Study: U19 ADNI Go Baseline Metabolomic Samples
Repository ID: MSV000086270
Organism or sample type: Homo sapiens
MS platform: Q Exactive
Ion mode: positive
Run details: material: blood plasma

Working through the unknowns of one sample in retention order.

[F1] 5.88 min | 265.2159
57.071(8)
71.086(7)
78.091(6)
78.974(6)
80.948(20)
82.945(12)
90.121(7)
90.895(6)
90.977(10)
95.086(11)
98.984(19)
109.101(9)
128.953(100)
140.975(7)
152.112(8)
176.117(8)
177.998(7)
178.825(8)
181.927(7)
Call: Ion formula C17H29O2+; adduct and structure open. This scan alone may not settle the call. Much of the strong signal is not assigned to this ion.

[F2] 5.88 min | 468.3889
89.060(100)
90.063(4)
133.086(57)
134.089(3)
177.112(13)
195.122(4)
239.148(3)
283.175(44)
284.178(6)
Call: C24H54NO7+; most likely C24H50O7 as [M+NH4]+. No structure assigned. Likely class: Organooxygen compounds.
Assigned peaks: 283.175 C12H27O7+
Candidates for C24H50O7 [M+NH4]+, with the chance of each: Hexaethylene glycol monododecyl ether, CCCCCCCCCCCCOCCOCCOCCOCCOCCOCCO: 0.38; CCCCCCCCCCC(C)OCCOCCOCCOCCOCCOCCO (in silico): 0.05; not listed: 0.57

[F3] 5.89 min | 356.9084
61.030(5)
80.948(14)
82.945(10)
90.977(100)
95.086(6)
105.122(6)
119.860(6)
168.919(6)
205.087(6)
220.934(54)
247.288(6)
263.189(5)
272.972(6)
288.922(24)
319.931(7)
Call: Reads as inorganic or metal-containing ion. This scan alone may not settle the call.
